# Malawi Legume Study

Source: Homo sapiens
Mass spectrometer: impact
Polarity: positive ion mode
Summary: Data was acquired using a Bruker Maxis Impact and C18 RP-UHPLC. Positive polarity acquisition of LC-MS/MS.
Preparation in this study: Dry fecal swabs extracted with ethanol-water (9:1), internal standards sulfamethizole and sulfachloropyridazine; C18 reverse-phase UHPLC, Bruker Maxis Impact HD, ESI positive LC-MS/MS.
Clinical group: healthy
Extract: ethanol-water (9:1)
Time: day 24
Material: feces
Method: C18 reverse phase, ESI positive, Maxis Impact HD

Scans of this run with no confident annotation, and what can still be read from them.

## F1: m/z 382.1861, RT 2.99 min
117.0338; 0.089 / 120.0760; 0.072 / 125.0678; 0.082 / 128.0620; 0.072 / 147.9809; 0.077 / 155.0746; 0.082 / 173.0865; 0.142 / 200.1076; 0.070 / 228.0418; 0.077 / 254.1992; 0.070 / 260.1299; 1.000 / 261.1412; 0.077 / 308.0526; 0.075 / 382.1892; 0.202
No confident formula. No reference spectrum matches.

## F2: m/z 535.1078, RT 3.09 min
87.0091; 0.062 C3H3O3+ / 105.0181; 0.086 C3H5O4+ / 127.0364; 0.152 / 145.0512; 0.108 C6H9O4+ / 177.0610; 0.072 / 231.0532; 0.058 C9H11O7+ / 287.0545; 1.000 C15H11O6+ / 288.0615; 0.201 / 289.0841; 0.066 C19H13O3+ / 331.1709; 0.055 / 365.0911; 0.063 C17H17O9+ / 442.4718; 0.068 / 445.4838; 0.052 / 532.2325; 0.056
C24H23O14+; most likely C24H22O14 as [M+H]+. No structure assigned. Likely class: Flavonoids. Estimated probability 0.76.

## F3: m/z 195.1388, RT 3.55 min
79.0535; 0.106 C6H7+ / 93.0714; 0.168 C7H9+ / 107.0476; 0.096 / 125.0623; 0.251 / 133.1012; 0.106 C10H13+ (loss of C2H6O2) / 135.0453; 0.621 / 135.0912; 0.096 / 135.1190; 1.000 C10H15+ (loss of C2H4O2) / 139.0738; 0.142 / 165.1316; 0.106 / 170.9878; 0.092 / 171.0660; 0.099 / 177.1250; 0.092 / 195.1402; 0.462 C12H19O2+ precursor
C12H19O2+; most likely C12H18O2 as [M+H]+. No structure assigned. Estimated probability 0.85.

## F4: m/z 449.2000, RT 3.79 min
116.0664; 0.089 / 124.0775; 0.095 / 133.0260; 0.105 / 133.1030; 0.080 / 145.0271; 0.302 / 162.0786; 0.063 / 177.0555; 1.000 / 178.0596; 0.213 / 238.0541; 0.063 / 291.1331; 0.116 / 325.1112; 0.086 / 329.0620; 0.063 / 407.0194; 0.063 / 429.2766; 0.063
Small ions: 124.0775 C7H10NO+. No confident formula. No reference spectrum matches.

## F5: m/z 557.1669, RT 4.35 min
98.9851; 0.107 / 106.0871; 0.104 / 142.9338; 0.104 / 145.0301; 0.501 C9H5O2+ / 169.0519; 0.189 C8H9O4+ / 171.0953; 0.126 / 177.0539; 1.000 / 178.0568; 0.249 / 201.9686; 0.104 / 249.1797; 0.129 / 337.1055; 0.205 / 374.2541; 0.120 / 478.1310; 0.126 / 555.1340; 0.110
Tentative composition C26H30NaO12+. This scan alone may not settle the call. Estimated probability 0.86.

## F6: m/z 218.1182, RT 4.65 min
95.0859; 0.073 C7H11+ / 105.0322; 0.120 C7H5O+ / 106.0373; 0.076 / 130.0659; 1.000 C9H8N+ (loss of C4H8O2) / 131.0666; 0.142 / 159.1182; 0.054 C12H15+ (loss of CHNO2) / 163.0317; 0.060 / 177.0037; 0.066 / 178.9994; 0.057 / 191.1303; 0.069 / 204.0516; 0.091 / 207.0677; 0.095 / 215.0274; 0.066 / 218.1152; 0.117
C13H16NO2+; most likely C13H15NO2 as [M+H]+. No structure assigned. Estimated probability 0.70.
Candidates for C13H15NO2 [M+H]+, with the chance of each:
4% 3-hydroxy-5-(1H-indol-3-yl)pentan-2-one, CC(=O)C(O)CCc1c[nH]c2ccccc12
4% 4-hydroxy-1-(1H-indol-3-yl)pentan-3-one, CC(O)C(=O)CCc1c[nH]c2ccccc12
3% ethyl 3-(1H-indol-3-yl)propanoate, CCOC(=O)CCc1c[nH]c2ccccc12
89% none of these

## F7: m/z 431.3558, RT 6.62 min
130.0488; 0.077 / 135.0773; 0.138 / 151.0766; 1.000 C9H11O2+ / 165.0745; 0.082 / 190.1108; 0.101 / 191.1162; 0.072 / 203.1061; 0.080 C13H15O2+ / 217.1320; 0.080 / 221.1203; 0.133 C13H17O3+ / 232.1398; 0.085 / 337.2171; 0.080 / 355.2233; 0.080 / 429.3554; 0.080 / 431.3504; 0.732 C28H47O3+ precursor
Tentative composition C28H47O3+. This scan alone may not settle the call. Estimated probability 0.88.

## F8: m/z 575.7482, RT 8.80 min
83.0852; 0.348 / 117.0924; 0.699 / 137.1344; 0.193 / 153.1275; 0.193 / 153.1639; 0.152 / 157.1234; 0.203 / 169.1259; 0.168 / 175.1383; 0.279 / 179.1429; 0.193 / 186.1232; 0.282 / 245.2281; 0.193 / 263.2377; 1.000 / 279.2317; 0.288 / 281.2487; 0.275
Small ions: 153.1639 C11H21+, 137.1344 C10H17+, 83.0852 C6H11+. No confident formula. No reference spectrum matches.

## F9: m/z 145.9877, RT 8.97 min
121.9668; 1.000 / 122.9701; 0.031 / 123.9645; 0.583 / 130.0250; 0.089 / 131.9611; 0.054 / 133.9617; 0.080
Likely inorganic or metal-containing ion. Estimated probability 0.80.

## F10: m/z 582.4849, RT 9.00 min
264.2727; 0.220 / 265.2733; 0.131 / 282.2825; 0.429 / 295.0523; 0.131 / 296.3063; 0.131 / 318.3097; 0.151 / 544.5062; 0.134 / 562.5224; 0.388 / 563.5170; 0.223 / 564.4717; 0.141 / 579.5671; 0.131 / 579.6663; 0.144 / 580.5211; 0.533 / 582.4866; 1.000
Tentative composition C36H65NNaO3+. Another ion of the same compound would help confirm this.

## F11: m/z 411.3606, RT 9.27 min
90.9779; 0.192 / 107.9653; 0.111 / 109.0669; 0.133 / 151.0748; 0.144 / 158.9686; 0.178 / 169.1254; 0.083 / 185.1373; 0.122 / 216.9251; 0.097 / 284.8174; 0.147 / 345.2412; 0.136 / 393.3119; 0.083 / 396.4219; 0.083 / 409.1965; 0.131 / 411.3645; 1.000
Tentative composition C29H47O+. This scan alone may not settle the call. Much of the strong signal is not assigned to this ion.

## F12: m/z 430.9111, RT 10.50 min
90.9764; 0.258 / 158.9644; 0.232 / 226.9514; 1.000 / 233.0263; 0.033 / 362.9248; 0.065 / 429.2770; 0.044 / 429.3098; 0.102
Likely inorganic or metal-containing ion. Estimated probability 0.80.

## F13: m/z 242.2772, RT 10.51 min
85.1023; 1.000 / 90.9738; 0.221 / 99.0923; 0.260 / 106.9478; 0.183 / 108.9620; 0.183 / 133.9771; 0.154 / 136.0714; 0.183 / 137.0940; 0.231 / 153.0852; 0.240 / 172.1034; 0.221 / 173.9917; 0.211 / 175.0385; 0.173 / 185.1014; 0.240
No confident formula. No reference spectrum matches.
